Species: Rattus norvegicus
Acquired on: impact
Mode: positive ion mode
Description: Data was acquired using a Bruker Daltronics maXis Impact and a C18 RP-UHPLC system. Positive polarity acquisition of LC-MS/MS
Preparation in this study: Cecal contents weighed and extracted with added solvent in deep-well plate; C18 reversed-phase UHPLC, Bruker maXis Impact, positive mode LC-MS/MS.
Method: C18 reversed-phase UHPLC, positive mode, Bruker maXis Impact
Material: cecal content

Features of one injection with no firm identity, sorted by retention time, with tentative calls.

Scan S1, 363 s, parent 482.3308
  451.2623=10
  446.3091=14 [C27H44NO2S+]
  429.3014=47
  428.2982=100 [C27H42NOS+]
  338.2570=26
  337.2537=82 [C24H33O+]
  319.2419=39 [C24H31+]
  241.1946=13 [C18H25+]
  227.1800=15 [C17H23+]
  227.1441=20 [C16H19O+]
  213.1651=30
  211.1464=14
  209.1322=11 [C16H17+]
  199.1491=20
  174.0941=14 [C8H16NOS+]
  162.1120=20 [C7H16NO3+]
  161.1327=14 [C12H17+]
  159.1185=16
  147.1172=13 [C11H15+]
  133.1018=10 [C10H13+]
  92.0541=11
  75.0271=17 [C3H7S+]
-> Tentatively CSCCNC(=O)CCC(C)C1CCC2C3C(O)CC4CC(O)CCC4(C)C3CC(O)C12C (C27H47NO4S, [M+H]+). Likely class: Steroids and steroid derivatives.
Candidates for C27H47NO4S [M+H]+, with the chance of each: 0.50 CSCCNC(=O)CCC(C)C1CCC2C3C(O)CC4CC(O)CCC4(C)C3CC(O)C12C; 0.09 CSCCNC(=O)CCC(C)C1CCC2C3C(O)C(O)C4CC(O)CCC4(C)C3CCC12C; 0.41 something else

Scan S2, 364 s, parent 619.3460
  619.3472=29 [C33H48N4NaO6+ (precursor)]
  617.3306=5
  558.0174=16
  541.0059=5
  540.0062=42
  477.9888=17
  475.9948=9
  455.9883=9
  415.9710=6
  413.9752=7
  393.9720=9
  357.2780=3
  331.9538=3
  328.1718=6
  327.1682=37 [C17H24N2NaO3+]
  316.1718=23
  315.1688=100
  313.1530=7
  203.0880=5
  202.0843=57 [C10H13NNaO2+]
  180.1020=6 [C10H14NO2+]
  148.0732=14 [C7H11NNaO+]
-> [M+Na]+ of C33H48N4O6, probably Stercobilinogen, CCC1C(=O)NC(Cc2[nH]c(Cc3[nH]c(CC4NC(=O)C(C)C4CC)c(C)c3CCC(=O)O)c(CCC(=O)O)c2C)C1C.
Candidates for C33H48N4O6 [M+Na]+, with the chance of each: 0.71 Stercobilinogen, CCC1C(=O)NC(Cc2[nH]c(Cc3[nH]c(CC4NC(=O)C(C)C4CC)c(C)c3CCC(=O)O)c(CCC(=O)O)c2C)C1C; 0.29 something else

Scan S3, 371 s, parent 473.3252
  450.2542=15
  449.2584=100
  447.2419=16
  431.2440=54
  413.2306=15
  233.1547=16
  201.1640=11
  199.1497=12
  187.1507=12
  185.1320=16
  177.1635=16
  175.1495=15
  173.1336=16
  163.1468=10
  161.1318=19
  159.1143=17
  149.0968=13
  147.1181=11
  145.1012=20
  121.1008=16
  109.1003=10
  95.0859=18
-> Tentative composition C29H45O5+.

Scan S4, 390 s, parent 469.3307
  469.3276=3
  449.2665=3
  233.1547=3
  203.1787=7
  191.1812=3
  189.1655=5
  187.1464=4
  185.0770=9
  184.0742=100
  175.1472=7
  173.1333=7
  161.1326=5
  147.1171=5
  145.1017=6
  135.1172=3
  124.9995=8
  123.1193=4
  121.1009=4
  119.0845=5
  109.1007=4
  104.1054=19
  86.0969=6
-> Fragments with one fitting formula: 161.1326 C12H17+, 145.1017 C11H13+, 86.0969 C5H12N+. No confident formula. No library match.

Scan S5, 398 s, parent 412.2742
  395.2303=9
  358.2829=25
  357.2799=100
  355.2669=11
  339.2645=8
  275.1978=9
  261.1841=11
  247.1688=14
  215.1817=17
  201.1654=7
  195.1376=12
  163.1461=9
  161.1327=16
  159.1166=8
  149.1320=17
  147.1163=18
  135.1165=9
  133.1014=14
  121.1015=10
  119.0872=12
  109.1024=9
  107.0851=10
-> Fragments with one fitting formula: 161.1327 C12H17+, 159.1166 C12H15+, 149.1320 C11H17+, 147.1163 C11H15+, 135.1165 C10H15+, 133.1014 C10H13+, 121.1015 C9H13+, 107.0851 C8H11+. No confident formula. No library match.

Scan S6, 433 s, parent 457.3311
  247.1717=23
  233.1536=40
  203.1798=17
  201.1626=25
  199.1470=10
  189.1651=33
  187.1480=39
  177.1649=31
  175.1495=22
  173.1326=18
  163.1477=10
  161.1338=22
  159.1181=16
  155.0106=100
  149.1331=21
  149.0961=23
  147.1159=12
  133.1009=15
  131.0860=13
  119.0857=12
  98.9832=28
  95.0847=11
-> Composition C29H45O4+; not identified further. A better scan would help confirm this.

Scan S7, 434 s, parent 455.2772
  247.1688=16 [C16H23O2+]
  233.1559=14
  205.1605=10
  203.1801=13 [C15H23+]
  201.1636=26 [C15H21+]
  191.1793=10 [C14H23+]
  189.1627=19
  187.1495=23
  177.1628=23 [C13H21+]
  175.1487=18 [C13H19+]
  173.1298=15
  161.1348=14
  159.1160=15 [C12H15+]
  155.0105=100 [C3H8O5P+]
  149.1324=11 [C11H17+]
  149.0986=20
  145.1022=11
  135.1169=11 [C10H15+]
  133.1010=14 [C10H13+]
  121.1027=15
  107.0846=15 [C8H11+]
  98.9847=33 [H4O4P+]
-> Tentative composition C21H44O8P+. This spectrum alone may not be enough to confirm it.

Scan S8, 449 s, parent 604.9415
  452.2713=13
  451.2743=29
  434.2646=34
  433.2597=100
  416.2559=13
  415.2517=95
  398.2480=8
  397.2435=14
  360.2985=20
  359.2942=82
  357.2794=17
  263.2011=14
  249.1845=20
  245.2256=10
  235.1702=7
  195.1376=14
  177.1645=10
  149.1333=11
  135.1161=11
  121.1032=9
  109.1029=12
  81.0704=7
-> Fragments with one fitting formula: 135.1161 C10H15+, 81.0704 C6H9+. No confident formula. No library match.
